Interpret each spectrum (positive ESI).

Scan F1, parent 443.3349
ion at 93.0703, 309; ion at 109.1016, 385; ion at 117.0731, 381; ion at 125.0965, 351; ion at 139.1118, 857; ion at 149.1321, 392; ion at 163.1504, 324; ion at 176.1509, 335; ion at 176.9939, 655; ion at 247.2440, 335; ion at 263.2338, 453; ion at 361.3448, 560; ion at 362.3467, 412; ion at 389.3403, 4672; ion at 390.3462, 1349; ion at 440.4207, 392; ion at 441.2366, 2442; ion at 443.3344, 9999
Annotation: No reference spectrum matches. Formula: undetermined. Low-mass fragments fit 149.1321 C11H17+, 139.1118 C9H15O+, 125.0965 C8H13O+, 109.1016 C8H13+, 93.0703 C7H9+. Eluted at 8.2 min.

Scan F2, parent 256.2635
ion at 74.0595, 469 [C3H8NO+]; ion at 75.0622, 321; ion at 88.0741, 401; ion at 97.1017, 345 [C7H13+]; ion at 102.0911, 1528 [C5H12NO+]; ion at 111.0797, 397 [C7H11O+]; ion at 116.1062, 429 [C6H14NO+]; ion at 172.1696, 465 [C10H22NO+ (loss of C6H12)]; ion at 256.2629, 9999 [precursor]
Annotation: [M+H]+ of C16H33NO; a weak lead is Palmitamide, CCCCCCCCCCCCCCCC(N)=O or something close to it. Class: Fatty Acyls. (p = 0.53). Eluted at 8.3 min.
Candidates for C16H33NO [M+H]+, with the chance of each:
  Palmitamide, CCCCCCCCCCCCCCCC(N)=O 0.23
  not listed 0.77

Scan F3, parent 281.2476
ion at 69.0711, 4631; ion at 81.0703, 6557 [C6H9+]; ion at 83.0858, 5649 [C6H11+]; ion at 93.0706, 5146 [C7H9+]; ion at 95.0853, 9999 [C7H11+]; ion at 97.1013, 4672 [C7H13+]; ion at 105.0697, 4543 [C8H9+]; ion at 107.0856, 5639 [C8H11+]; ion at 109.1013, 5507 [C8H13+]; ion at 119.0854, 7924 [C9H11+]; ion at 121.1012, 2883 [C9H13+]; ion at 123.1164, 2944 [C9H15+]; ion at 133.1011, 7045 [C10H13+]; ion at 135.1167, 3491 [C10H15+]; ion at 137.1314, 1991; ion at 147.1163, 4851 [C11H15+]; ion at 149.1310, 2053; ion at 161.1320, 3003
Annotation: Tentatively the lipid FA 18:1;O (C18H34O3, [M+H-H2O]+). (p = 0.56). Eluted at 8.5 min.

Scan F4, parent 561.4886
ion at 81.0700, 1567 [C6H9+]; ion at 83.0860, 1758 [C6H11+]; ion at 95.0856, 1782 [C7H11+]; ion at 97.1006, 2151 [C7H13+]; ion at 109.1013, 2759 [C8H13+]; ion at 111.1156, 1587; ion at 121.1019, 1322 [C9H13+]; ion at 133.1016, 1423 [C10H13+]; ion at 135.1173, 1388 [C10H15+]; ion at 147.1175, 1349 [C11H15+]; ion at 149.1329, 1824 [C11H17+]; ion at 151.1112, 1289 [C10H15O+]; ion at 161.1316, 1886 [C12H17+]; ion at 163.1479, 1661 [C12H19+]; ion at 245.2269, 3266 [C18H29+]; ion at 263.2368, 3103 [C18H31O+]; ion at 559.3966, 9999; ion at 561.4850, 2663 [precursor]
Annotation: The ion is C36H65O4+. Class: Fatty Acyls. (p = 1.00). Eluted at 8.6 min.

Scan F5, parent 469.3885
ion at 95.0858, 3708 [C7H11+]; ion at 97.0998, 1460; ion at 109.1021, 1612 [C8H13+]; ion at 121.1013, 1875 [C9H13+]; ion at 123.1156, 1489; ion at 133.1015, 2190 [C10H13+]; ion at 135.1164, 2097 [C10H15+]; ion at 147.1166, 2353 [C11H15+]; ion at 159.1173, 1483 [C12H15+]; ion at 161.1319, 2744 [C12H17+]; ion at 163.1478, 1828 [C12H19+]; ion at 175.1484, 1642 [C13H19+]; ion at 246.1578, 4697; ion at 291.2292, 2890; ion at 397.3439, 1810; ion at 415.3578, 9999 [C28H47O2+ (loss of 3 H2O)]; ion at 416.3628, 2167; ion at 433.3690, 3003 [C28H49O3+ (loss of 2 H2O)]
Annotation: Best ion formula, uncertain: C28H53O5+. This scan alone may not settle the call. (p = 0.69). Eluted at 8.8 min.

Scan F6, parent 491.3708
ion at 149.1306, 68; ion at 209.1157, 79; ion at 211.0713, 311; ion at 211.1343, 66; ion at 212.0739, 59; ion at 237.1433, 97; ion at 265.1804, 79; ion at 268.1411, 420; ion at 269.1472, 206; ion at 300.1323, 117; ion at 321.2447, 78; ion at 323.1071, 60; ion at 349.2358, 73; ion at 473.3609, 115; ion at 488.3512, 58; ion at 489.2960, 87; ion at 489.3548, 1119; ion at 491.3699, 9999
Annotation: Best ion formula, uncertain: C28H52NaO5+. Another ion of the same compound would help confirm this. Eluted at 8.9 min.

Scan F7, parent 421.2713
ion at 83.0854, 447 [C6H11+]; ion at 85.1018, 778 [C6H13+]; ion at 95.0856, 1128 [C7H11+]; ion at 98.9848, 3308 [H4O4P+]; ion at 109.0997, 1278; ion at 155.0099, 9999 [C3H8O5P+]; ion at 156.0142, 593; ion at 233.0789, 389; ion at 351.2241, 880
Annotation: Likely formula C21H41O6P ([M+H]+, ion C21H42O6P+). (p = 0.75). Eluted at 9.0 min.

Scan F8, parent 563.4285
ion at 247.1667, 1578 [C14H24NaO2+]; ion at 247.2428, 208; ion at 248.1697, 200; ion at 265.2527, 487 [C18H33O+]; ion at 339.2502, 9999 [C18H36NaO4+]; ion at 340.2543, 2137; ion at 341.2568, 346; ion at 561.4117, 558; ion at 563.4278, 3025 [precursor]
Annotation: Best ion formula, uncertain: C32H60NaO6+. (p = 0.59). Eluted at 9.0 min.

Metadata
Organism or sample type: Homo sapiens
Acquired on: maXis
Study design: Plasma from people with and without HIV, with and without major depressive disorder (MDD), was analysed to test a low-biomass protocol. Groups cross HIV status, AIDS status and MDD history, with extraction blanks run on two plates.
This injection: clinical group: HIV-, Never MDD; material: blood plasma
Study: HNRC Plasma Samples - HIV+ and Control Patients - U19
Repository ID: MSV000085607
